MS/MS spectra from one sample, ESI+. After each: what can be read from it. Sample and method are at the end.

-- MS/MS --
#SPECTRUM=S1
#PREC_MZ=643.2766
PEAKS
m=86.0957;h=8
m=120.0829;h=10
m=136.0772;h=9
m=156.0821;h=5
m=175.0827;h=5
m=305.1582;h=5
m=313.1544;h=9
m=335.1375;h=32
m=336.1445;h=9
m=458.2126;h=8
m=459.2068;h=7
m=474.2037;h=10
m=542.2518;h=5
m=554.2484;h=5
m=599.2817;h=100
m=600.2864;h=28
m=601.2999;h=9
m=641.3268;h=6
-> Small ions: 156.0821 C11H10N+, 86.0957 C5H12N+. Elutes at 4.3 min.

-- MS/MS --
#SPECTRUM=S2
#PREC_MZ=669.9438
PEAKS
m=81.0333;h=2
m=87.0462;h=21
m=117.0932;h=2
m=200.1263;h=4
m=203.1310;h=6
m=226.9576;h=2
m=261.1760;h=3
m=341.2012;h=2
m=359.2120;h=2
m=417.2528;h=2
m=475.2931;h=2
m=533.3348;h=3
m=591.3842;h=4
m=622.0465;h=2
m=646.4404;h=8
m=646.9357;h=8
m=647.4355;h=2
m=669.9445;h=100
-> Small ions: 117.0932 C6H13O2+, 87.0462 C4H7O2+. Elutes at 9.4 min.

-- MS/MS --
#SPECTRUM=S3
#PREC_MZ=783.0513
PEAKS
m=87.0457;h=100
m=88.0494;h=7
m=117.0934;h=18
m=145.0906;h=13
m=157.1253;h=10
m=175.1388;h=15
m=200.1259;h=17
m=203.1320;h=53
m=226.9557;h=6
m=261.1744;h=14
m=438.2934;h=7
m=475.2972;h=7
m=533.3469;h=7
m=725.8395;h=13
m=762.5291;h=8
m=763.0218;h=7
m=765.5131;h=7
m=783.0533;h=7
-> Small ions: 117.0934 C6H13O2+, 87.0457 C4H7O2+. Elutes at 10.0 min.

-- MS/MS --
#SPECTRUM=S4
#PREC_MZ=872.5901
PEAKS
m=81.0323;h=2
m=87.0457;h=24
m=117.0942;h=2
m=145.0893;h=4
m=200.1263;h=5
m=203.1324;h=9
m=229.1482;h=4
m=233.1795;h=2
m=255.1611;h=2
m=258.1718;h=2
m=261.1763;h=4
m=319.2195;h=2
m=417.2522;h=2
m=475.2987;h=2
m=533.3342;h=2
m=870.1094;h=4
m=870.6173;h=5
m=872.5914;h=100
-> Small ions: 87.0457 C4H7O2+. Elutes at 10.6 min.

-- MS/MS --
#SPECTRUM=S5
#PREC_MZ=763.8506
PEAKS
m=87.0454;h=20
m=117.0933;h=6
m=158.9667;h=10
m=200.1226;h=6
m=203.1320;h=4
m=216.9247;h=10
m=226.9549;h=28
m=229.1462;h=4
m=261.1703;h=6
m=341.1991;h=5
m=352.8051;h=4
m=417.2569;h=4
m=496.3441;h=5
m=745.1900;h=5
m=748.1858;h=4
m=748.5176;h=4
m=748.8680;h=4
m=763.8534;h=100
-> Small ions: 117.0933 C6H13O2+, 87.0454 C4H7O2+. Elutes at 11.1 min.

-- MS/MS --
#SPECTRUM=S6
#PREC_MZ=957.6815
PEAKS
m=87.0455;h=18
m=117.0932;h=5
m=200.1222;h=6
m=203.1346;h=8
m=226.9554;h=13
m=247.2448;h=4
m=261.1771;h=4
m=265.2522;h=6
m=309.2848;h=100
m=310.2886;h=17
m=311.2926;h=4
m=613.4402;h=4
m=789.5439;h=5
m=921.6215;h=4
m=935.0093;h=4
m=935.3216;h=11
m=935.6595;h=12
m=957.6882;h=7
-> Small ions: 117.0932 C6H13O2+, 87.0455 C4H7O2+. Elutes at 11.2 min.

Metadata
Organism or sample type: Mus musculus
Mass spectrometer: maXis
Preparation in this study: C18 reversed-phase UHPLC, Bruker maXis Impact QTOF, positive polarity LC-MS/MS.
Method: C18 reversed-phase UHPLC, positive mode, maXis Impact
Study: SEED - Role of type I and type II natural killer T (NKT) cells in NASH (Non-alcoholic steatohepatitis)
